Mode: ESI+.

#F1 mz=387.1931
LOW (up to 8%): 101.0601 [C5H9O2+], 227.0467 [C12H7N2O3+]
MID (8 to 33%): 275.0677 [C13H11N2O5+], 83.0497 [C5H7O+], 387.1921 [C21H27N2O5+ (precursor)], 231.0780 [C12H11N2O3+]
HIGH (over 33%): 331.1303 [C17H19N2O5+], 175.0154
Interpretation: Ion formula probably C21H27N2O5+. (p = 0.75). Elutes at 9.5 min.

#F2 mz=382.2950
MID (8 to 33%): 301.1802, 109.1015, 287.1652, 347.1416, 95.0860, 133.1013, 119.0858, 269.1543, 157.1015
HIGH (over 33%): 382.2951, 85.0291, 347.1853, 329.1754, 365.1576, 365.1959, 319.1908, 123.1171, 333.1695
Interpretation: Ion formula C22H40NO4+; adduct and structure open. Elutes at 9.4 min.

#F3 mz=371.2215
LOW (up to 8%): 311.1639, 105.0702 [C8H9+], 159.1171 [C12H15+], 121.1016 [C9H13+]
MID (8 to 33%): 133.1014 [C10H13+], 353.2124 [C23H29O3+], 353.1748, 171.1165 [C13H15+], 107.0857 [C8H11+], 95.0860 [C7H11+], 93.0704 [C7H9+], 119.0859 [C9H11+], 157.1011 [C12H13+], 109.0652 [C7H9O+], 145.1016, 109.1015 [C8H13+]
HIGH (over 33%): 371.2224 [C23H31O4+ (precursor)], 268.2634
Interpretation: Ion formula C23H31O4+; adduct and structure open. (p = 0.97). Elutes at 9.8 min.

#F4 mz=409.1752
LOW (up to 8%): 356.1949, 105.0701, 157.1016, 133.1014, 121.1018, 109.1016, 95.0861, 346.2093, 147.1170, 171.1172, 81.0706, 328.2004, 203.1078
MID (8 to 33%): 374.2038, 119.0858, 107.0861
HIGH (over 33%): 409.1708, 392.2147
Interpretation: Small ions: 171.1172 C13H15+, 157.1016 C12H13+, 147.1170 C11H15+, 133.1014 C10H13+, 121.1018 C9H13+, 119.0858 C9H11+, 109.1016 C8H13+, 107.0861 C8H11+, 105.0701 C8H9+, 95.0861 C7H11+. Elutes at 9.6 min.

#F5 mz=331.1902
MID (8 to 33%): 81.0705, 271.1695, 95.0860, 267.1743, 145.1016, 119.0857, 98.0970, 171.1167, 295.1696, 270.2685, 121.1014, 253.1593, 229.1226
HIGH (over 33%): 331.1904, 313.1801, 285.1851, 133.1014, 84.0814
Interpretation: Losses from the precursor: H2O to 313.1801, CH2O2 to 285.1851, C2H4O2 to 271.1695, CH2O2 + H2O to 267.1743. Small ions: 133.1014 C10H13+, 121.1014 C9H13+, 119.0857 C9H11+, 98.0970 C6H12N+, 95.0860 C7H11+, 84.0814 C5H10N+, 81.0705 C6H9+. Commonly read as 84.0814 (lysine or pipecolate immonium), though other structures fit. Elutes at 9.8 min.

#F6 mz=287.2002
MID (8 to 33%): 269.1543, 227.1433 [C16H19O+], 241.1586 [C17H21O+], 219.1016, 133.1013 [C10H13+], 149.0595 [C9H9O2+], 171.1167 [C13H15+], 157.1013 [C12H13+], 255.1744 [C18H23O+], 269.1904 [C19H25O+], 149.0960 [C10H13O+], 269.1239, 173.1331 [C13H17+], 159.1170 [C12H15+], 227.1184, 107.0860 [C8H11+], 145.1012
HIGH (over 33%): 287.2011 [C19H27O2+ (precursor)]
Interpretation: Ion formula C19H27O2+; adduct and structure open. (p = 1.00). Elutes at 9.8 min.

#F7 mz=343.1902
MID (8 to 33%): 325.1800 [C21H25O3+], 297.1852 [C20H25O2+], 279.1746 [C20H23O+], 325.1429, 133.1010 [C10H13+], 197.1323 [C15H17+], 145.1014, 297.1483 [C19H21O3+], 119.0859 [C9H11+], 107.0861 [C8H11+], 269.1538 [C18H21O2+], 283.1329 [C18H19O3+], 237.1642 [C18H21+], 159.1165 [C12H15+], 95.0859 [C7H11+], 265.1598 [C19H21O+]
HIGH (over 33%): 343.1893 [C21H27O4+ (precursor)], 240.2321
Interpretation: Ion formula C21H27O4+; adduct and structure open. (p = 0.98). Elutes at 9.3 min.

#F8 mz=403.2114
MID (8 to 33%): 385.1989, 367.1909 [C23H27O4+], 107.0860 [C8H11+], 119.0860 [C9H11+], 121.1017 [C9H13+], 357.2062 [C22H29O4+], 133.1013 [C10H13+], 339.1964 [C22H27O3+], 325.1797 [C21H25O3+], 81.0704 [C6H9+], 105.0703 [C8H9+], 147.0806 [C10H11O+], 135.0807 [C9H11O+], 159.1170 [C12H15+], 199.1121 [C14H15O+], 145.1014, 171.1170 [C13H15+]
HIGH (over 33%): 403.2126 [C23H31O6+ (precursor)]
Interpretation: Ion formula C23H31O6+; adduct and structure open. (p = 0.99). Elutes at 9.3 min.
Chance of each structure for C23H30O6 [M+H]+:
CC12CCC3C(CCC4(O)CC(=O)CCC34C=O)C1(O)CCC2C1=CC(=O)OC1 27%
Cortisone acetate, CC(=O)OCC(=O)C1(O)CCC2C3CCC4=CC(=O)CCC4(C)C3C(=O)CC21C 7%
not listed 66%

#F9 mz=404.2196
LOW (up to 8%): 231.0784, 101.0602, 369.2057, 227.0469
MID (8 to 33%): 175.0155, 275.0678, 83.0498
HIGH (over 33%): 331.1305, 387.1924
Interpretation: Likely metal adduct ion. (p = 0.57). Elutes at 9.6 min.

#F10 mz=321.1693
HIGH (over 33%): 303.1956, 321.1685 [C18H25O5+ (precursor)], 133.1011 [C10H13+], 275.2008, 159.1170 [C12H15+], 243.1377 [C16H19O2+], 303.1590 [C18H23O4+], 121.1014 [C9H13+], 173.1327 [C13H17+], 285.1826, 147.1167 [C11H15+], 119.0856 [C9H11+], 95.0861 [C7H11+], 145.1014, 109.1017 [C8H13+], 107.0858 [C8H11+], 93.0703 [C7H9+], 257.1896
Interpretation: Ion formula C18H25O5+; adduct and structure open. (p = 1.00). Elutes at 9.6 min.

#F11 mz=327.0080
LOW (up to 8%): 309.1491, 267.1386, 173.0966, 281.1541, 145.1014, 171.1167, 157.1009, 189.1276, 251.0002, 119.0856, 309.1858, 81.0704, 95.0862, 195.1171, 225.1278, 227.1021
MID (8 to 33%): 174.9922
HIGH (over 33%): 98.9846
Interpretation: Ion formula C9H19Cl3O4P+; adduct and structure open. This scan alone may not settle the call. Elutes at 9.3 min.

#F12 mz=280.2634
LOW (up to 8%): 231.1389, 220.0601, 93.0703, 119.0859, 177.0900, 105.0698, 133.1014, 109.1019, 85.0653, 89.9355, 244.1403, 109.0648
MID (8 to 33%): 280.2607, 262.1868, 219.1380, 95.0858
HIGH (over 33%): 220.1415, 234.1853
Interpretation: Ion formula probably C18H34NO+. Some main peaks are unassigned, so the spectrum may be mixed. Elutes at 9.7 min.

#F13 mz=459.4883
LOW (up to 8%): 119.0857, 145.1014, 121.1016 [C9H13+], 157.1016, 123.0808, 269.1534, 131.0855, 109.0652, 171.1173, 95.0496, 175.1119, 109.1016 [C8H13+], 149.0965, 135.0807
MID (8 to 33%): 95.0860 [C7H11+], 107.0861 [C8H11+], 133.1015
HIGH (over 33%): 230.2479 [C14H32NO+]
Interpretation: Ion formula probably C28H63N2O2+. This ion alone may not settle the call. (p = 0.56). Elutes at 9.4 min.

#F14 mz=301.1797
MID (8 to 33%): 283.1334, 171.1167 [C13H15+], 255.1382 [C17H19O2+], 107.0859 [C8H11+], 241.1220 [C16H17O2+], 241.1591 [C17H21O+], 157.1012 [C12H13+], 145.1010, 199.1123 [C14H15O+], 213.1276 [C15H17O+], 95.0861 [C7H11+], 227.1062, 185.1322 [C14H17+], 209.1323 [C16H17+]
HIGH (over 33%): 301.1803 [C19H25O3+ (precursor)], 240.2324, 283.1693 [C19H23O2+], 255.1746 [C18H23O+]
Interpretation: Ion formula C19H25O3+; adduct and structure open. (p = 1.00). Elutes at 9.4 min.

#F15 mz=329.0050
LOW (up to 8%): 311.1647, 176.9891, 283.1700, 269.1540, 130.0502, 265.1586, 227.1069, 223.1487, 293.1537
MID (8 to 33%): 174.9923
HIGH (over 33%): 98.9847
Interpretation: Candidate ion formulas, none certain: C12H10O9P+, score 0.11. Elutes at 9.3 min.

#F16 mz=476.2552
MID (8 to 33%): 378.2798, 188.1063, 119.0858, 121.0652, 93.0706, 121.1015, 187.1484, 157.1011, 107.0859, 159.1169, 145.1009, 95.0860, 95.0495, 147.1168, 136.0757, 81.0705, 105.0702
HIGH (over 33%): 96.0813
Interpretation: Losses from the precursor: H3PO4 to 378.2798. Small ions: 159.1169 C12H15+, 157.1011 C12H13+, 147.1168 C11H15+, 136.0757 C8H10NO+, 121.1015 C9H13+, 121.0652 C8H9O+, 119.0858 C9H11+, 107.0859 C8H11+, 105.0702 C8H9+, 96.0813 C6H10N+, 95.0860 C7H11+, 95.0495 C6H7O+, 93.0706 C7H9+, 81.0705 C6H9+. Elutes at 9.5 min.

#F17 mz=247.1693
MID (8 to 33%): 145.1012, 159.1167 [C12H15+], 229.1225, 201.1641 [C15H21+], 139.0388, 187.1116 [C13H15O+], 201.1272 [C14H17O+], 173.0958, 191.1069 [C12H15O2+], 123.0445 [C7H7O2+], 131.0858 [C10H11+], 229.1585 [C16H21O+], 205.1220 [C13H17O2+], 173.1332 [C13H17+], 215.1063, 107.0858 [C8H11+]
HIGH (over 33%): 124.0871, 247.1693 [C16H23O2+ (precursor)]
Interpretation: Ion formula C16H23O2+; adduct and structure open. (p = 1.00). Elutes at 9.5 min.

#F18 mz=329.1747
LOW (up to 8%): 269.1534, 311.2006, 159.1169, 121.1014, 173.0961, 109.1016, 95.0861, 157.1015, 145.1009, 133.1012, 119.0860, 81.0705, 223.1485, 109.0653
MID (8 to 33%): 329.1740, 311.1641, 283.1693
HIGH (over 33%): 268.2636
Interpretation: Ion formula C20H25O4+; adduct and structure open. Some main peaks are unassigned, so the spectrum may be mixed. Elutes at 9.8 min.

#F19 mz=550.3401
LOW (up to 8%): 121.1014 [C9H13+]
MID (8 to 33%): 81.0705 [C6H9+], 267.2317 [C17H31O2+], 95.0860 [C7H11+], 123.1171 [C9H15+], 109.1015 [C8H13+], 295.2261, 183.1381 [C11H19O2+], 249.2220 [C17H29O+], 277.2173 [C18H29O2+], 133.1016 [C10H13+], 201.1487 [C11H21O3+], 231.2115 [C17H27+], 107.0861 [C8H11+]
HIGH (over 33%): 435.3470, 137.1326 [C10H17+], 155.1431 [C10H19O+], 417.3366
Interpretation: Ion C27H52NO8S+, likely [M+NH4]+ of C27H48O8S; structure open. (p = 0.89). Elutes at 9.6 min.

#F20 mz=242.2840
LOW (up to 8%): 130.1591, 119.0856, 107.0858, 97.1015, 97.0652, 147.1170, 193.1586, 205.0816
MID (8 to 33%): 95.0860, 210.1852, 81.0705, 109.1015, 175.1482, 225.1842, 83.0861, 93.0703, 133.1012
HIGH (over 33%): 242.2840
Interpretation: Ion formula probably C16H36N+. Elutes at 9.4 min.

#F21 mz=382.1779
LOW (up to 8%): 269.1543 [C18H21O2+], 319.1902, 283.1696 [C19H23O2+], 287.1632 [C16H21N3O2+•], 95.0862 [C7H11+], 333.1709, 311.1668, 220.1328 [C13H18NO2+], 119.0857 [C9H11+], 347.2228
MID (8 to 33%): 365.1512 [C21H21N2O4+], 347.1472, 329.1744 [C18H23N3O3+•], 347.1817, 365.1951, 286.1801 [C18H24NO2+], 319.1468
HIGH (over 33%): 382.1770 [C21H24N3O4+ (precursor)]
Interpretation: Ion formula probably C21H24N3O4+. (p = 0.61). Elutes at 9.5 min.

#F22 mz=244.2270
LOW (up to 8%): 123.1169 [C9H15+], 97.1015
MID (8 to 33%): 95.0861 [C7H11+], 226.2166 [C14H28NO+], 109.1016 [C8H13+], 85.1018 [C6H13+], 81.0705 [C6H9+], 183.1743 [C12H23O+], 83.0861 [C6H11+]
HIGH (over 33%): 227.2006 [C14H27O2+], 244.2271 [C14H30NO2+ (precursor)]
Interpretation: [M+H]+ of C14H29NO2; a weak lead is N-lauroylethanolamine, CCCCCCCCCCCC(=O)NCCO or something close to it. Class: Organonitrogen compounds. (p = 0.52). Elutes at 9.8 min.
Chance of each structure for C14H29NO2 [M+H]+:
N-lauroylethanolamine, CCCCCCCCCCCC(=O)NCCO 52%
N-(3-hydroxypropyl)undecanamide, CCCCCCCCCCC(=O)NCCCO 11%
2-aminoethyl dodecanoate, CCCCCCCCCCCC(=O)OCCN 5%
not listed 32%

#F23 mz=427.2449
LOW (up to 8%): 107.0858, 95.0860, 157.1012, 145.1011, 81.0705, 105.0701, 159.0804, 121.1012, 171.1167, 109.0650, 119.0855, 131.0857, 177.0910
HIGH (over 33%): 214.1260 [C11H20NOS+], 102.0012 [C3H4NOS+]
Interpretation: Tentatively Octhilinone, CCCCCCCCn1sccc1=O (C11H19NOS, [2M+H]+). This ion alone may not settle the call. (p = 0.53). Elutes at 9.4 min.

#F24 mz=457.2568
LOW (up to 8%): 81.0705 [C6H9+], 421.2390, 109.1016 [C8H13+], 457.2599 [C20H42O9P+ (precursor)], 98.9845 [H4O4P+], 133.1018 [C10H13+], 85.1019 [C6H13+], 93.0704 [C7H9+], 107.0860 [C8H11+], 121.1018, 171.1173, 145.1016, 119.0858, 123.0807, 109.0652
MID (8 to 33%): 155.0107 [C3H8O5P+], 95.0861 [C7H11+]
HIGH (over 33%): 285.2426 [C17H33O3+]
Interpretation: Likely the lipid LPG 14:0 (C20H41O9P, [M+H]+). (p = 0.85). Elutes at 9.8 min.

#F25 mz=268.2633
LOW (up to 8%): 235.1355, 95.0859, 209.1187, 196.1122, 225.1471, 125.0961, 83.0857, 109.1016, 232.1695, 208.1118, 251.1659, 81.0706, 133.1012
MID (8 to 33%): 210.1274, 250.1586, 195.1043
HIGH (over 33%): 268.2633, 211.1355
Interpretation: Ion formula probably C17H34NO+. This scan alone may not settle the call. Elutes at 9.6 min.

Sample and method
Source given for the study: environmental samples
Instrument: Q Exactive
Preparation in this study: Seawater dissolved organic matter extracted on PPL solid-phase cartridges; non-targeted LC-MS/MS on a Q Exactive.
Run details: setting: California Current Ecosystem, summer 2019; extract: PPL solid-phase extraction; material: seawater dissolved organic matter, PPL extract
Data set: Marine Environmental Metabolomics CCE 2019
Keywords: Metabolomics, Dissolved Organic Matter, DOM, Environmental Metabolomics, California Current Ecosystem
